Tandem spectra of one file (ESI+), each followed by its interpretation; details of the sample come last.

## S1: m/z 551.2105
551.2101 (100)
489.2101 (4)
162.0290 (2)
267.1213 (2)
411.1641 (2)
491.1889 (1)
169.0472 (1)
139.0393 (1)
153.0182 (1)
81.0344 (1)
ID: Ion formula probably C25H36NaO12+. CE 27.5.
Peak assignments: m/z 81.0344 C5H5O+ | m/z 139.0393 C7H7O3+ | m/z 153.0182 C7H5O4+ | m/z 162.0290 C7H7NaO3+• | m/z 169.0472 C6H10NaO4+ | m/z 267.1213 C12H20NaO5+ | m/z 411.1641 C18H28NaO9+ (C7H8O3 lost) | m/z 489.2101 C24H34NaO9+ (CH2O3 lost) | m/z 491.1889 C23H32NaO10+ (C2H4O2 lost) | m/z 551.2101 C25H36NaO12+ precursor

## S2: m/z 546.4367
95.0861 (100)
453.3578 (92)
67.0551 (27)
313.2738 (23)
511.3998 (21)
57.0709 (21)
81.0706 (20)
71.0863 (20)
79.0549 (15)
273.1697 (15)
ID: Ion formula probably C30H60NO7+. CE 27.5.
Peak assignments: m/z 57.0709 C4H9+ | m/z 67.0551 C5H7+ | m/z 71.0863 C5H11+ | m/z 79.0549 C6H7+ | m/z 81.0706 C6H9+ | m/z 95.0861 C7H11+ | m/z 273.1697 C14H25O5+ | m/z 313.2738 C19H37O3+ | m/z 453.3578 C27H49O5+ (C3H11NO2 lost) | m/z 511.3998 C30H55O6+ (H2O + NH3 lost)

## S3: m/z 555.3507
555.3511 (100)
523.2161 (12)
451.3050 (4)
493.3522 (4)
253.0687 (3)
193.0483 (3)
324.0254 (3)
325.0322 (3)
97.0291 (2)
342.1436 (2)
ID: Unassigned. CE 27.5.

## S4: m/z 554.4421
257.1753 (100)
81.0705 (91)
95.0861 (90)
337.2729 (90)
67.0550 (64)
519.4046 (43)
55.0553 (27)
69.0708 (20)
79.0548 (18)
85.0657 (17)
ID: Ion formula probably C32H60NO6+. CE 27.5.
Peak assignments: m/z 55.0553 C4H7+ | m/z 67.0550 C5H7+ | m/z 69.0708 C5H9+ | m/z 79.0548 C6H7+ | m/z 81.0705 C6H9+ | m/z 85.0657 C5H9O+ | m/z 95.0861 C7H11+ | m/z 257.1753 C14H25O4+ | m/z 519.4046 C32H55O5+ (H2O + NH3 lost)

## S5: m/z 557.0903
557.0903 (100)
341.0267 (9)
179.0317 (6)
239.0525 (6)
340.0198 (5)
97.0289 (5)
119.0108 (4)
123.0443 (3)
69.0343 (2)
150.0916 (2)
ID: Tentatively CC(=O)OCC1OC(Oc2c(-c3cc(O)c(O)c(O)c3)oc3cc(O)cc(O)c3c2=O)C(O)C1OC(C)=O or a related isomer (C24H22O14, [M+Na]+). CE 27.5.
Structure candidates for C24H22O14 [M+Na]+, most likely first: 0.08 CC(=O)OCC1OC(Oc2c(-c3cc(O)c(O)c(O)c3)oc3cc(O)cc(O)c3c2=O)C(O)C1OC(C)=O | 0.03 CC(=O)OC1OC(COc2c(-c3cc(O)c(O)c(O)c3)oc3cc(O)cc(O)c3c2=O)C(OC(C)=O)C1O | 0.89 other
Peak assignments: m/z 69.0343 C4H5O+ | m/z 97.0289 C5H5O2+ | m/z 119.0108 C5H4NaO2+ | m/z 123.0443 C7H7O2+ | m/z 179.0317 C7H8NaO4+ | m/z 239.0525 C9H12NaO6+ | m/z 340.0198 C15H9NaO8+• | m/z 341.0267 C15H10NaO8+ | m/z 557.0903 C24H22NaO14+ precursor

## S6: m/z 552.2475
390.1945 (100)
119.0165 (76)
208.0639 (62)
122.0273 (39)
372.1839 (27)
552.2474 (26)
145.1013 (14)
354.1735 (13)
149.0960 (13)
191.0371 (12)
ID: Neutral losses: C6H10O5 to 390.1945, C6H12O6 to 372.1839. By mass alone: 149.0960 C10H13O+, 145.1013 C11H13+. Tentative formulas, best first: C24H42NO11S+ 0.22. CE 27.5.

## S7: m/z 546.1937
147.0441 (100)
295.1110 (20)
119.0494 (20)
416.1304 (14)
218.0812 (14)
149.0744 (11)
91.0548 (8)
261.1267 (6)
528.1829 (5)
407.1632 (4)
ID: Ion C23H36N3O8S2+, likely [M+H]+ of C23H35N3O8S2; structure open. CE 27.5.
Structure candidates for C23H35N3O8S2 [M+H]+, most likely first: 0.13 CC(C)(CO)C(O)C(=O)NCCC(=O)NCCSC(=O)CC(SCC(N)C(=O)O)c1ccc(O)cc1 (in silico) | 0.87 other
Peak assignments: m/z 91.0548 C7H7+ | m/z 119.0494 C8H7O+ | m/z 147.0441 C9H7O2+ | m/z 149.0744 C5H13N2OS+ | m/z 218.0812 C12H12NO3+ | m/z 261.1267 C11H21N2O3S+ | m/z 295.1110 C14H19N2O3S+ | m/z 416.1304 C17H26N3O5S2+ (C6H10O3 lost) | m/z 528.1829 C23H34N3O7S2+ (H2O lost)

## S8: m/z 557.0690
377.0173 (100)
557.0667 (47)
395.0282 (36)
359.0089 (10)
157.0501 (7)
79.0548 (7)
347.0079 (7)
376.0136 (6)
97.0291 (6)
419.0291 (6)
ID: By mass alone: 157.0501 C7H9O4+, 97.0291 C5H5O2+, 79.0548 C6H7+. CE 27.5.

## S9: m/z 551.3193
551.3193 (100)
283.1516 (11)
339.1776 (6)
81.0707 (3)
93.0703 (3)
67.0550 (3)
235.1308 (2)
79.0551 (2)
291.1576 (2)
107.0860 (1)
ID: By mass alone: 107.0860 C8H11+, 93.0703 C7H9+. CE 27.5.

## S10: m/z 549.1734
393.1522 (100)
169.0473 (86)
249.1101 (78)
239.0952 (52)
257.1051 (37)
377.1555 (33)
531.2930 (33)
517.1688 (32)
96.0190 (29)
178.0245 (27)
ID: By mass alone: 96.0190 C3H2N3O+. CE 27.5.

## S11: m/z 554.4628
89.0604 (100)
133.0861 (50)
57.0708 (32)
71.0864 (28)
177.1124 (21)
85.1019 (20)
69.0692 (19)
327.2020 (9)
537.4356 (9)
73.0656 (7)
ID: Tentatively CCCCCCCCCCCCCCCOCCOCCOCCOCCOCCOCCOCCO or a related isomer (C29H60O8, [M+NH4]+). CE 27.5.
Structure candidates for C29H60O8 [M+NH4]+, most likely first: 0.64 CCCCCCCCCCCCCCCOCCOCCOCCOCCOCCOCCOCCO | 0.36 other
Peak assignments: m/z 57.0708 C4H9+ | m/z 69.0692 C5H9+ | m/z 71.0864 C5H11+ | m/z 73.0656 C4H9O+ | m/z 85.1019 C6H13+ | m/z 327.2020 C14H31O8+ | m/z 537.4356 C29H61O8+ (NH3 lost)

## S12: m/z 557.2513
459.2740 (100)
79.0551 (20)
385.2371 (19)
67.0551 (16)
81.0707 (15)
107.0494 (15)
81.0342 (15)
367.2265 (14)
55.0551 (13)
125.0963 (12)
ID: Neutral losses: H3PO4 to 459.2740. By mass alone: 125.0963 C8H13O+, 107.0494 C7H7O+. CE 27.5.

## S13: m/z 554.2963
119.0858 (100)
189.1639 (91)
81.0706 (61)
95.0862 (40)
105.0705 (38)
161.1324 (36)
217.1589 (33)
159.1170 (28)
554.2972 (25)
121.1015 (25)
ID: Ion formula probably C28H44NO10+. CE 27.5.
Peak assignments: m/z 81.0706 C6H9+ | m/z 95.0862 C7H11+ | m/z 105.0705 C8H9+ | m/z 119.0858 C9H11+ | m/z 121.1015 C9H13+ | m/z 159.1170 C12H15+ | m/z 161.1324 C12H17+ | m/z 189.1639 C14H21+ | m/z 217.1589 C15H21O+ | m/z 554.2972 C28H44NO10+ precursor

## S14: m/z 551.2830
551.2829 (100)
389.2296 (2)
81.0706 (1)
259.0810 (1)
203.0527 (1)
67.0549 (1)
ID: Ion C27H44NaO10+, likely [M+Na]+ of C27H44O10; structure open. CE 27.5.
Structure candidates for C27H44O10 [M+Na]+, most likely first: 0.24 CCC=CCC1C(=O)C=CC1CCCCCCCC(=O)OCC(O)COC1OC(CO)C(O)C(O)C1O | 0.10 CCC=CCC1C(=O)C=CC1CCCCCCCC(=O)OC(CO)COC1OC(CO)C(O)C(O)C1O (in silico) | 0.66 other
Peak assignments: m/z 67.0549 C5H7+ | m/z 81.0706 C6H9+ | m/z 203.0527 C6H12NaO6+ | m/z 259.0810 C11H15O7+ | m/z 389.2296 C21H34NaO5+ (C6H10O5 lost) | m/z 551.2829 C27H44NaO10+ precursor

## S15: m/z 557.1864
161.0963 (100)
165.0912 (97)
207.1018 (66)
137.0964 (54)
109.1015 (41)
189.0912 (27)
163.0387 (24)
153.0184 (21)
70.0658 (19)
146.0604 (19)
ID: By mass alone: 137.0964 C9H13O+, 109.1015 C8H13+. CE 27.5.

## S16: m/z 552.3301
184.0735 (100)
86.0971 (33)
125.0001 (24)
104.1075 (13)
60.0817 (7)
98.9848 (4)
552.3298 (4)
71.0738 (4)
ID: Tentatively the lipid LPC 18:2;O2 (C26H50NO9P, [M+H]+). CE 27.5.
Peak assignments: m/z 60.0817 C3H10N+ | m/z 86.0971 C5H12N+ | m/z 104.1075 C5H14NO+ | m/z 125.0001 C2H6O4P+ | m/z 184.0735 C5H15NO4P+ | m/z 552.3298 C26H51NO9P+ precursor

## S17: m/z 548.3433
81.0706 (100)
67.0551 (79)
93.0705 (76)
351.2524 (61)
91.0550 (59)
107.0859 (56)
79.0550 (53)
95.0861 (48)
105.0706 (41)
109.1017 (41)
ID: Tentatively the lipid MGMG 18:3;O (C27H46O10, [M+NH4]+). CE 27.5.
Peak assignments: m/z 67.0551 C5H7+ | m/z 79.0550 C6H7+ | m/z 81.0706 C6H9+ | m/z 91.0550 C7H7+ | m/z 93.0705 C7H9+ | m/z 95.0861 C7H11+ | m/z 105.0706 C8H9+ | m/z 107.0859 C8H11+ | m/z 109.1017 C8H13+ | m/z 351.2524 C21H35O4+ (C6H15NO6 lost)

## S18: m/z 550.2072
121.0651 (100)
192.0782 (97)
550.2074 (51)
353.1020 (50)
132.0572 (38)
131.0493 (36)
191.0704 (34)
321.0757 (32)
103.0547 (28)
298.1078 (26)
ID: Ion formula probably C30H32NO9+. CE 27.5.
Peak assignments: m/z 103.0547 C8H7+ | m/z 121.0651 C8H9O+ | m/z 131.0493 C9H7O+ | m/z 132.0572 C9H8O+• | m/z 191.0704 C11H11O3+ | m/z 192.0782 C11H12O3+• | m/z 298.1078 C17H16NO4+ | m/z 321.0757 C19H13O5+ | m/z 353.1020 C20H17O6+ (C10H15NO3 lost) | m/z 550.2074 C30H32NO9+ precursor

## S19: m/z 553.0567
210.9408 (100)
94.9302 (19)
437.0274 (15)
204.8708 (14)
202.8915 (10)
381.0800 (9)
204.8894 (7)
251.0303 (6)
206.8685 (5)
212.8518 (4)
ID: Reads as inorganic or metal-containing ion. CE 27.5.

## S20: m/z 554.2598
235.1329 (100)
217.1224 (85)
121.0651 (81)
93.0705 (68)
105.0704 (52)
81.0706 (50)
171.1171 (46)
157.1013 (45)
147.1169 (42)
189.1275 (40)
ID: Ion formula probably C27H40NO11+. CE 27.5.
Peak assignments: m/z 81.0706 C6H9+ | m/z 93.0705 C7H9+ | m/z 105.0704 C8H9+ | m/z 121.0651 C8H9O+ | m/z 147.1169 C11H15+ | m/z 157.1013 C12H13+ | m/z 171.1171 C13H15+ | m/z 189.1275 C13H17O+ | m/z 217.1224 C14H17O2+ | m/z 235.1329 C14H19O3+

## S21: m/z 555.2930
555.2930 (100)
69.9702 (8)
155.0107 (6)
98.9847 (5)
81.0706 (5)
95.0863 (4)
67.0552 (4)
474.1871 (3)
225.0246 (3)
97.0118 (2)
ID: Ion formula probably C30H44NaO8+. CE 27.5.
Peak assignments: m/z 67.0552 C5H7+ | m/z 81.0706 C6H9+ | m/z 95.0863 C7H11+ | m/z 555.2930 C30H44NaO8+ precursor

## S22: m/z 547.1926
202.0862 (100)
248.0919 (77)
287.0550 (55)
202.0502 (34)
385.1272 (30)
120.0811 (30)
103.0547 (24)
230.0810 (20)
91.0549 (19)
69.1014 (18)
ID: By mass alone: 120.0811 C8H10N+, 103.0547 C8H7+. CE 27.5.

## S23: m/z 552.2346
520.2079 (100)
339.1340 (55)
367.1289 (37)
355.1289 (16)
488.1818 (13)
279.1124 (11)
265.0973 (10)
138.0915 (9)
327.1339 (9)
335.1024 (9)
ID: Ion C29H34N3O8+, likely [M+H]+ of C29H33N3O8; structure open. Likely class: Tetrapyrroles and derivatives. CE 27.5.
Peak assignments: m/z 138.0915 C8H12NO+ | m/z 265.0973 C16H13N2O2+ | m/z 279.1124 C17H15N2O2+ | m/z 327.1339 C18H19N2O4+ | m/z 335.1024 C19H15N2O4+ | m/z 339.1340 C19H19N2O4+ | m/z 355.1289 C19H19N2O5+ (C10H15NO3 lost) | m/z 367.1289 C20H19N2O5+ (C9H15NO3 lost) | m/z 488.1818 C27H26N3O6+ (C2H8O2 lost) | m/z 520.2079 C28H30N3O7+ (CH4O lost)

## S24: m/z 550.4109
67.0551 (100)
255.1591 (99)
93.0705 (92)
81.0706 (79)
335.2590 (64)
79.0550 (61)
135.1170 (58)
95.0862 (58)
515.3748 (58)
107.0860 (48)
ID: Ion formula probably C32H56NO6+. CE 27.5.
Peak assignments: m/z 67.0551 C5H7+ | m/z 79.0550 C6H7+ | m/z 81.0706 C6H9+ | m/z 93.0705 C7H9+ | m/z 95.0862 C7H11+ | m/z 107.0860 C8H11+ | m/z 135.1170 C10H15+ | m/z 255.1591 C14H23O4+ | m/z 335.2590 C21H35O3+ | m/z 515.3748 C32H51O5+ (H2O + NH3 lost)

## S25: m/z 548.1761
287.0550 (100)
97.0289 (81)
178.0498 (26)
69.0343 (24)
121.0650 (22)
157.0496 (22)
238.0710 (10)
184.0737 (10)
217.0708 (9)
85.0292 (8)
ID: Ion formula probably C26H30NO12+. CE 27.5.
Peak assignments: m/z 69.0343 C4H5O+ | m/z 85.0292 C4H5O2+ | m/z 97.0289 C5H5O2+ | m/z 121.0650 C8H9O+ | m/z 157.0496 C7H9O4+ | m/z 178.0498 C9H8NO3+ | m/z 217.0708 C9H13O6+ | m/z 238.0710 C11H12NO5+ | m/z 287.0550 C15H11O6+

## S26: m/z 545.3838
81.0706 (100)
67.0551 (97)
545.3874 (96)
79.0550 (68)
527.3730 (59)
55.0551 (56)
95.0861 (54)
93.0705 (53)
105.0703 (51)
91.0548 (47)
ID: Neutral losses: H2O to 527.3730. By mass alone: 105.0703 C8H9+, 95.0861 C7H11+, 93.0705 C7H9+, 91.0548 C7H7+. CE 27.5.

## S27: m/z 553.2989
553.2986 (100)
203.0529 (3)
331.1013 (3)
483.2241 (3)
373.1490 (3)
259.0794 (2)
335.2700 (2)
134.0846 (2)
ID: Ion formula probably C27H46NaO10+. CE 27.5.
Peak assignments: m/z 203.0529 C6H12NaO6+ | m/z 259.0794 C9H16NaO7+ | m/z 331.1013 C12H20NaO9+ | m/z 373.1490 C17H25O9+ (C10H21NaO lost) | m/z 553.2986 C27H46NaO10+ precursor

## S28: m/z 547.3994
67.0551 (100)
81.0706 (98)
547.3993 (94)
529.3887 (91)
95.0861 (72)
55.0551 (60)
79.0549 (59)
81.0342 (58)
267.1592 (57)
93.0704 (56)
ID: Ion formula probably C33H55O6+. CE 27.5.
Peak assignments: m/z 55.0551 C4H7+ | m/z 67.0551 C5H7+ | m/z 79.0549 C6H7+ | m/z 81.0342 C5H5O+ | m/z 81.0706 C6H9+ | m/z 93.0704 C7H9+ | m/z 95.0861 C7H11+ | m/z 267.1592 C15H23O4+ | m/z 529.3887 C33H53O5+ (H2O lost) | m/z 547.3993 C33H55O6+ precursor

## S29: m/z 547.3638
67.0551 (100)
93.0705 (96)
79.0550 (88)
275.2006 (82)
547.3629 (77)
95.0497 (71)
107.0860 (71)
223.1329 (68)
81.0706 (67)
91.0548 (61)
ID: By mass alone: 107.0860 C8H11+, 95.0497 C6H7O+, 93.0705 C7H9+, 91.0548 C7H7+. CE 27.5.

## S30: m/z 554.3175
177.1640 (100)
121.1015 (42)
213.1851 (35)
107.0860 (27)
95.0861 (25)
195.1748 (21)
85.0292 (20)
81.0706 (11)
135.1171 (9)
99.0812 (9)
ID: Tentatively CC1=C(CCC(C)OC2OC(CO)C(O)C(O)C2O)C(C)(C)CC(OC2OC(CO)C(O)C(O)C2O)C1 or a related isomer (C25H44O12, [M+NH4]+). CE 27.5.
Peak assignments: m/z 81.0706 C6H9+ | m/z 85.0292 C4H5O2+ | m/z 95.0861 C7H11+ | m/z 99.0812 C6H11O+ | m/z 107.0860 C8H11+ | m/z 121.1015 C9H13+ | m/z 135.1171 C10H15+ | m/z 177.1640 C13H21+ | m/z 195.1748 C13H23O+ | m/z 213.1851 C13H25O2+

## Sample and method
Species named by the depositors: Persicaria chinensis
Mass spectrometer: Q Exactive
Title: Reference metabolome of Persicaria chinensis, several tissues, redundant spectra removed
